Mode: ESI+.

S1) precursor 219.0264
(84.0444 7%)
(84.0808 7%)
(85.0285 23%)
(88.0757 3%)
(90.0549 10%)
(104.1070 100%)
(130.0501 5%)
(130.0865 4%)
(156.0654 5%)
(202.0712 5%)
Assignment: Tentative composition C6H12KO6+. A better scan would help confirm this. Much of the strong signal is not assigned to this ion. It comes off at 0.4 min.

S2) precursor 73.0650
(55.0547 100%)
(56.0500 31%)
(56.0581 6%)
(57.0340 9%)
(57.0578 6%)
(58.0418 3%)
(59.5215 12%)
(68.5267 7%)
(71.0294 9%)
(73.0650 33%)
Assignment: Likely formula C4H8O ([M+H]+, ion C4H9O+). Class: Organooxygen compounds. (p = 0.99). It comes off at 0.8 min.
Peak assignments: 73.0650 C4H9O+ (precursor); 57.0340 C3H5O+; 55.0547 C4H7+
Candidates for C4H8O [M+H]+, with the chance of each: 2-methylpropanal, CC(C)C=O 39%; Butanone, CCC(C)=O 11%; none of these 50%

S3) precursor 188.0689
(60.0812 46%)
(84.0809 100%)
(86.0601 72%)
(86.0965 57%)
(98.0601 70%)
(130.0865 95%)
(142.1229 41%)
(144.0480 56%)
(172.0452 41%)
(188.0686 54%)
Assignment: Fragments with one fitting formula: 86.0601 C4H8NO+, 84.0809 C5H10N+, 60.0812 C3H10N+. Often a marker: 84.0809 (lysine or pipecolate immonium); isomers are possible. It comes off at 0.6 min.

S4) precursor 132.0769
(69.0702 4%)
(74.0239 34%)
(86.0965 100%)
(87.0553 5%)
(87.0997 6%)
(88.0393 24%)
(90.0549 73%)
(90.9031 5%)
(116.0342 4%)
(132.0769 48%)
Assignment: Ion formula C4H10N3O2+; adduct and structure open. (p = 1.00). It comes off at 0.7 min.
Peak assignments: 132.0769 C4H10N3O2+ (precursor); 90.0549 C3H8NO2+; 88.0393 C3H6NO2+; 87.0553 C3H7N2O+; 74.0239 C2H4NO2+

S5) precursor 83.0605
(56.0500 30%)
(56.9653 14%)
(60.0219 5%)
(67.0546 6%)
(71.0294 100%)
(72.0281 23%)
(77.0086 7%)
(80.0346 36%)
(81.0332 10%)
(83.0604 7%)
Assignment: Tentative composition C4H7N2+. This spectrum alone may not be enough to confirm it. Much of the strong signal is not assigned to this ion. It comes off at 0.8 min.

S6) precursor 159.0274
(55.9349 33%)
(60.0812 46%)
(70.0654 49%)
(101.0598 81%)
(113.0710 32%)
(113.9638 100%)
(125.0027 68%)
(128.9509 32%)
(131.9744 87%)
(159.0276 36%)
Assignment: Reads as inorganic or metal-containing ion. A better scan would help confirm this. (p = 0.78). It comes off at 0.6 min.

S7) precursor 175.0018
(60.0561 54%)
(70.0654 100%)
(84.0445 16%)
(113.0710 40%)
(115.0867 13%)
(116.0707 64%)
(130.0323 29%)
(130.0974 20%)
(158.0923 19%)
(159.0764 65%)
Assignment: Unassigned. It comes off at 0.4 min.

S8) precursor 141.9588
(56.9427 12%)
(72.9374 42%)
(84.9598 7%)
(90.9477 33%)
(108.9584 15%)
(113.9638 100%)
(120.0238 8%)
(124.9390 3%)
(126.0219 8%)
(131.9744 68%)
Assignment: Reads as inorganic or metal-containing ion. (p = 0.80). It comes off at 0.6 min.

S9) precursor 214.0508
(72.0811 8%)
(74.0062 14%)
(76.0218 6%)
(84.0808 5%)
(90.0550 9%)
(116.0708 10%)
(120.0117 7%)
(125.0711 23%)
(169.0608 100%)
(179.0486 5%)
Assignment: Fragments with one fitting formula: 90.0550 C3H8NO2+. It comes off at 0.5 min.

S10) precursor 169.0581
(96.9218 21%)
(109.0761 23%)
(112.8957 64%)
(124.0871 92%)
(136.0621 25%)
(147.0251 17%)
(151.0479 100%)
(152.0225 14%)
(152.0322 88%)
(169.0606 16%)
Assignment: [M+Na]+ of C5H10N2O3, probably Glutamine, NC(=O)CCC(N)C(=O)O. It comes off at 0.4 min.

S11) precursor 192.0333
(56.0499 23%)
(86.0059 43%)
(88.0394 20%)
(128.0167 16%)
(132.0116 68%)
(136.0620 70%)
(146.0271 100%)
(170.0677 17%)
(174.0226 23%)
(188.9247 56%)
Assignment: Tentatively 2-(carboxymethyl)-1,3-thiazolidine-4-carboxylic acid, O=C(O)CC1NC(C(=O)O)CS1 (C6H9NO4S, [M+H]+). (p = 0.56). It comes off at 0.7 min.
Peak assignments: 174.0226 C6H8NO3S+; 146.0271 C5H8NO2S+; 132.0116 C4H6NO2S+; 128.0167 C5H6NOS+; 88.0394 C3H6NO2+; 86.0059 C3H4NS+; 56.0499 C3H6N+
Candidates for C6H9NO4S [M+H]+, with the chance of each: 2-(carboxymethyl)-1,3-thiazolidine-4-carboxylic acid, O=C(O)CC1NC(C(=O)O)CS1 56%; none of these 44%

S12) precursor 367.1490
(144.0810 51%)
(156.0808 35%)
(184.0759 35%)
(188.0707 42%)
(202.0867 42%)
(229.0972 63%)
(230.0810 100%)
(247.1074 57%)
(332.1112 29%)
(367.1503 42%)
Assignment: Losses from the precursor: H2O + NH3 to 332.1112. Fragments with one fitting formula: 156.0808 C11H10N+, 144.0810 C10H10N+. It comes off at 0.5 min.

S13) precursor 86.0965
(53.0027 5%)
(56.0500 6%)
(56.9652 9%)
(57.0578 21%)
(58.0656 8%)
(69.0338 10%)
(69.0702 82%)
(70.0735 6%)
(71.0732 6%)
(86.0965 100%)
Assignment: Likely formula C5H11N ([M+H]+, ion C5H12N+). (p = 0.80). It comes off at 0.4 min.
Peak assignments: 86.0965 C5H12N+ (precursor); 69.0702 C5H9+; 58.0656 C3H8N+; 56.0500 C3H6N+

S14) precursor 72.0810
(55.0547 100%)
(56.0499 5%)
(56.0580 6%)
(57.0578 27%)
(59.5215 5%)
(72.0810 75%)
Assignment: Ion formula C4H10N+; adduct and structure open. (p = 1.00). It comes off at 0.4 min.
Peak assignments: 72.0810 C4H10N+ (precursor); 56.0499 C3H6N+; 55.0547 C4H7+

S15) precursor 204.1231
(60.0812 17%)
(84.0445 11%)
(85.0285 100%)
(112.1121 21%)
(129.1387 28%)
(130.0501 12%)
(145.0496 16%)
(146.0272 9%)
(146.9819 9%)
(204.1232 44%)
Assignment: [M]+ of C9H18NO4; a weak lead is Acetylcarnitine, CC(=O)OC(CC(=O)O)C[N+](C)(C)C or something close to it. (p = 0.66). It comes off at 0.5 min.
Peak assignments: 204.1232 C9H18NO4+ (precursor); 145.0496 C6H9O4+; 130.0501 C5H8NO3+; 112.1121 C7H14N+; 85.0285 C4H5O2+; 84.0445 C4H6NO+; 60.0812 C3H10N+
Candidates for C9H18NO4 [M+H]+, with the chance of each: Acetylcarnitine, CC(=O)OC(CC(=O)O)C[N+](C)(C)C 30%; none of these 70%

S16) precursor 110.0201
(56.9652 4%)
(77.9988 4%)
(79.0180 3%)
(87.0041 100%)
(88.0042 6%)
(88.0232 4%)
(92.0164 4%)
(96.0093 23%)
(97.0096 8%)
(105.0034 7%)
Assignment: Likely magnesium adduct ion: MgC2H4N3O+. A better scan would help confirm this. (p = 0.89). It comes off at 0.7 min.

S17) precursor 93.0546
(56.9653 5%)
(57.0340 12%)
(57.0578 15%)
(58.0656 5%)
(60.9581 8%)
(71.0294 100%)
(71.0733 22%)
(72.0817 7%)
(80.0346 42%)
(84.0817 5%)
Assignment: Ion formula C3H9O3+; adduct and structure open. Much of the strong signal is not assigned to this ion. It comes off at 0.9 min.

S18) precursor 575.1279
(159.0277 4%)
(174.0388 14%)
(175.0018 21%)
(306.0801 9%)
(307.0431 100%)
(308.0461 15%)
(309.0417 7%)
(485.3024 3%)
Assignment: No confident match or formula. It comes off at 0.5 min.

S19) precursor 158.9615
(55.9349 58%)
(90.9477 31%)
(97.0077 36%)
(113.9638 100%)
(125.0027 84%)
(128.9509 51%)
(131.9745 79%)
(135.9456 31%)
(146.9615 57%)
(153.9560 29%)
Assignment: Reads as inorganic or metal-containing ion. (p = 0.80). It comes off at 0.9 min.

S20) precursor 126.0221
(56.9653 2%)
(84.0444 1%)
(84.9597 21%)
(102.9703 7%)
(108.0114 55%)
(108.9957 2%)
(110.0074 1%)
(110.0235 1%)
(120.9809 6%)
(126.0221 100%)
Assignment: [M+H]+ of C2H7NO3S, probably Taurine, NCCS(=O)(=O)O. (p = 0.89). It comes off at 0.5 min.
Peak assignments: 126.0221 C2H8NO3S+ (precursor); 108.0114 C2H6NO2S+
Candidates for C2H7NO3S [M+H]+, with the chance of each: Taurine, NCCS(=O)(=O)O 89%; none of these 11%

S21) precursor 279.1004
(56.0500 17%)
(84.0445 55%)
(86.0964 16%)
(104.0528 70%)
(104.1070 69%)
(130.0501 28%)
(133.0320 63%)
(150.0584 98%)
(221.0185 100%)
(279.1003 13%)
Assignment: Ion formula C10H19N2O5S+; adduct and structure open. (p = 1.00). It comes off at 0.6 min.
Peak assignments: 279.1003 C10H19N2O5S+ (precursor); 150.0584 C5H12NO2S+; 133.0320 C5H9O2S+; 130.0501 C5H8NO3+; 104.1070 C5H14NO+; 104.0528 C4H10NS+; 86.0964 C5H12N+; 84.0445 C4H6NO+; 56.0500 C3H6N+

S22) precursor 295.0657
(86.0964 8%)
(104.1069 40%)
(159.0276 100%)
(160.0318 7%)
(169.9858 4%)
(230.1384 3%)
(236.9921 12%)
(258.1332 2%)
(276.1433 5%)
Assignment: Tentative composition C10H8N8NaO2+. (p = 0.88). It comes off at 0.4 min.
Peak assignments: 159.0276 C5H4N4NaO+

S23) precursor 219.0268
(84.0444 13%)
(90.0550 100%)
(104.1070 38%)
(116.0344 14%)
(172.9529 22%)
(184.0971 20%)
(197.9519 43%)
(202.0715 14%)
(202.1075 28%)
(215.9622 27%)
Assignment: Fragments with one fitting formula: 116.0344 C4H6NO3+, 90.0550 C3H8NO2+, 84.0444 C4H6NO+. It comes off at 0.7 min.

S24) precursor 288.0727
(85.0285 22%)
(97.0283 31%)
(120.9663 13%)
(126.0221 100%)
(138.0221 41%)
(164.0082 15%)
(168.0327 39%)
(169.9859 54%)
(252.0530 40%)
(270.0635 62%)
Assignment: Tentative composition C8H18NO8S+. A better scan would help confirm this. (p = 0.72). It comes off at 0.6 min.
Peak assignments: 270.0635 C8H16NO7S+; 252.0530 C8H14NO6S+; 168.0327 C4H10NO4S+; 138.0221 C3H8NO3S+; 126.0221 C2H8NO3S+; 97.0283 C5H5O2+; 85.0285 C4H5O2+
Candidates for C8H17NO8S [M+H]+, with the chance of each: O=C(CNCCS(=O)(=O)O)C(O)C(O)C(O)CO 15%; O=CC(NCCS(=O)(=O)O)C(O)C(O)C(O)CO (in silico) 8%; none of these 77%

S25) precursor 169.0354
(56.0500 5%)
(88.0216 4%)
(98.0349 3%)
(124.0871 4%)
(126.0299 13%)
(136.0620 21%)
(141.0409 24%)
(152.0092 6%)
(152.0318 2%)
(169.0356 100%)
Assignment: [M+H]+ of C5H4N4O3, probably Uric acid, O=c1[nH]c(=O)c2[nH]c(O)nc2[nH]1. (p = 0.84). It comes off at 0.4 min.
Peak assignments: 169.0356 C5H5N4O3+ (precursor); 141.0409 C4H5N4O2+; 126.0299 C4H4N3O2+; 98.0349 C3H4N3O+
Candidates for C5H4N4O3 [M+H]+, with the chance of each: Uric acid, O=c1[nH]c(=O)c2[nH]c(O)nc2[nH]1 84%; none of these 16%

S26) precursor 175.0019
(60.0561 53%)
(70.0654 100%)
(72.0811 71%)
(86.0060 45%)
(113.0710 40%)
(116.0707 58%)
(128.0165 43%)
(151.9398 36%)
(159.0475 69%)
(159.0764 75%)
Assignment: No annotation. It comes off at 0.8 min.

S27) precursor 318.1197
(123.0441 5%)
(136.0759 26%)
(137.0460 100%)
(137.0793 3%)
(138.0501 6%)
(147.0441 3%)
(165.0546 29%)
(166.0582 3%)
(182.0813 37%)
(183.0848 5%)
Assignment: Ranked ion formulas (unconfirmed): C14H24NO3S2+ (91% of fragment height). It comes off at 0.4 min.

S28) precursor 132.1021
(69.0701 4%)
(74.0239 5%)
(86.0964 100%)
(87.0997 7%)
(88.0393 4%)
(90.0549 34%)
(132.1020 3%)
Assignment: [M+H]+ of C6H13NO2; a weak lead is Leucine, CC(C)CC(N)C(=O)O or something close to it. Class: Carboxylic acids and derivatives. (p = 0.55). It comes off at 0.4 min.
Peak assignments: 132.1020 C6H14NO2+ (precursor); 90.0549 C3H8NO2+; 86.0964 C5H12N+; 74.0239 C2H4NO2+
Candidates for C6H13NO2 [M+H]+, with the chance of each: Leucine, CC(C)CC(N)C(=O)O 55%; Isoleucine, CCC(C)C(N)C(=O)O 6%; none of these 39%

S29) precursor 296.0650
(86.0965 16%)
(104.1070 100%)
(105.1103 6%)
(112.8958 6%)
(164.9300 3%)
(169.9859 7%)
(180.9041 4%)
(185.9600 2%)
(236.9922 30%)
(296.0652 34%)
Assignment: [M+K]+ of C8H20NO6P, probably Glycero-3-phosphocholine, C[N+](C)(C)CCOP(=O)([O-])OCC(O)CO. (p = 0.78). It comes off at 0.3 min.
Peak assignments: 296.0652 C8H20KNO6P+ (precursor); 236.9922 C5H11KO6P+; 104.1070 C5H14NO+ choline; 86.0965 C5H12N+
Candidates for C8H20NO6P [M+K]+, with the chance of each: Glycero-3-phosphocholine, C[N+](C)(C)CCOP(=O)([O-])OCC(O)CO 78%; none of these 22%

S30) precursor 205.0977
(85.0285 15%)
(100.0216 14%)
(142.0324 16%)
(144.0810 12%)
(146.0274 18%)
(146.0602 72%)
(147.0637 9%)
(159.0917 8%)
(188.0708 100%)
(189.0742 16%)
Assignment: [M+H]+ of C11H12N2O2, probably Tryptophan, NC(Cc1c[nH]c2ccccc12)C(=O)O. (p = 0.81). It comes off at 0.9 min.
Peak assignments: 188.0708 C11H10NO2+; 159.0917 C10H11N2+ tryptophan immonium; 146.0602 C9H8NO+; 144.0810 C10H10N+; 85.0285 C4H5O2+
Candidates for C11H12N2O2 [M+H]+, with the chance of each: Tryptophan, NC(Cc1c[nH]c2ccccc12)C(=O)O 81%; none of these 19%

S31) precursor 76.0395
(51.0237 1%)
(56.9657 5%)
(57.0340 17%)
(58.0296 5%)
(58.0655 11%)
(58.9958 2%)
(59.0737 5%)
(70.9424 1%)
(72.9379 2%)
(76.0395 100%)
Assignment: Ion formula C2H6NO2+; adduct and structure open. It comes off at 0.6 min.

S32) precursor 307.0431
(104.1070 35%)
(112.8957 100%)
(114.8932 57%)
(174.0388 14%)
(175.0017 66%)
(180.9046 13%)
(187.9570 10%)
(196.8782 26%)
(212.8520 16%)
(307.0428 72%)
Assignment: Reads as inorganic or metal-containing ion. (p = 0.80). It comes off at 0.3 min.

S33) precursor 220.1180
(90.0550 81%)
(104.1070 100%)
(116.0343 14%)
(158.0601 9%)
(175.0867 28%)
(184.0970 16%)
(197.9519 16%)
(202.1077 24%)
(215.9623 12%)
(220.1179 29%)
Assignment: Tentatively pantothenic acid, CC(C)(CO)C(O)C(=O)NCCC(=O)O (C9H17NO5, [M+H]+). (p = 0.63). It comes off at 0.5 min.
Peak assignments: 220.1179 C9H18NO5+ (precursor); 202.1077 C9H16NO4+; 184.0970 C9H14NO3+; 116.0343 C4H6NO3+; 104.1070 C5H14NO+; 90.0550 C3H8NO2+
Candidates for C9H17NO5 [M+H]+, with the chance of each: pantothenic acid, CC(C)(CO)C(O)C(=O)NCCC(=O)O 63%; CC(C)(CO)C(O)C(=O)OCCC(N)=O 9%; 3-[(2,4-dihydroxy-4-methylpentanoyl)amino]propanoic acid, CC(C)(O)CC(O)C(=O)NCCC(=O)O 5%; CC(O)C(C)(CO)C(=O)NCCC(=O)O (in silico) 3%; none of these 20%

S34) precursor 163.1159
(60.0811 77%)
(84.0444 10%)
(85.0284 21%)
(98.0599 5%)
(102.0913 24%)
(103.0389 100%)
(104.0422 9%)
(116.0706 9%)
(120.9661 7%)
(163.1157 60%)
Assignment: Ion formula C7H16NO3+; adduct and structure open. The selected precursor is its M+1 isotope peak. (p = 0.98). It comes off at 0.4 min.

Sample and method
Species: Mus musculus
Mass spectrometer: Q-Exactive
Preparation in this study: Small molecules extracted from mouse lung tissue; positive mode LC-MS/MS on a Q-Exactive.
Run details: method: positive mode LC-MS/MS, Q-Exactive; material: lung tissue; genotype: LDLR knockout; medium: high-fat diet
Title: Mouse Lung Tissue Extract
